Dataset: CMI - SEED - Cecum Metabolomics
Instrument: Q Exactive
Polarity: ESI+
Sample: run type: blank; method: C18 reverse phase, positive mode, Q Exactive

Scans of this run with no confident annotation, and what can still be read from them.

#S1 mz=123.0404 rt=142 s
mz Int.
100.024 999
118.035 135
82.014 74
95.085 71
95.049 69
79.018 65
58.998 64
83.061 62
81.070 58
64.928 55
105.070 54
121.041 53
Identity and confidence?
Likely magnesium adduct ion: MgC4H7N2O+. Estimated probability 0.92.

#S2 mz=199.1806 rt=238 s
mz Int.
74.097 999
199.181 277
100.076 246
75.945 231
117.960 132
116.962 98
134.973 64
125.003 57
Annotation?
Ion C11H23N2O+, likely [M+H]+ of C11H22N2O; structure open. Class: Organic carbonic acids and derivatives. This scan alone may not settle the call. Estimated probability 0.89.
Structure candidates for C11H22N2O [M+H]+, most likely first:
  3-cyclohexyl-1,1-diethylurea, CCN(CC)C(=O)NC1CCCCC1 (18%)
  not listed (82%)
Assigned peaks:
  199.181 = precursor
  100.076 = C5H10NO+ loss of C6H13N
  74.097 = C4H12N+

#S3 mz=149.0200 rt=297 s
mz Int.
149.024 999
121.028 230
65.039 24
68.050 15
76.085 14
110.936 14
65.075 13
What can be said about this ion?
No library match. No formula scored well.

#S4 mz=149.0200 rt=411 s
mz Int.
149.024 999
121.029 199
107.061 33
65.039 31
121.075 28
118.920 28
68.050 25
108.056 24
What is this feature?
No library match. No formula scored well.

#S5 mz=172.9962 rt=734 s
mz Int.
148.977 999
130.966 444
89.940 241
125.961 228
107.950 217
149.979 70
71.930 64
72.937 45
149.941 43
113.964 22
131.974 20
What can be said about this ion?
Reads as inorganic or metal-containing ion. Estimated probability 0.80.
